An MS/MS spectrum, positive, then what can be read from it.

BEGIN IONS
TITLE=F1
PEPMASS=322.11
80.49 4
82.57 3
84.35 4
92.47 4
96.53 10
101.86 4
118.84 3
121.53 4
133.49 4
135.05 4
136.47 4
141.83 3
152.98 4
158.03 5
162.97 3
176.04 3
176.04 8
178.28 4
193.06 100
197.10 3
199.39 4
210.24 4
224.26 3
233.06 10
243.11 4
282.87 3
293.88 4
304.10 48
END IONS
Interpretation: Tentative composition C11H20N3O6S+. The call may need more than this one scan. Eluted at 683 s. CE 35.
Candidates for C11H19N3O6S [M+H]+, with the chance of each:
- CC(NC(CCC(N)=O)C(=O)O)C(=O)NC(CS)C(=O)O (in silico) (0.12)
- not listed (0.88)

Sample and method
Source given for the study: Lotus japonicus
Instrument: LTQ-FT (Thermo Fisher Scientific)
Sample: tissue: leaf; organism: Lotus japonicus; ecotype: MG-20
Study: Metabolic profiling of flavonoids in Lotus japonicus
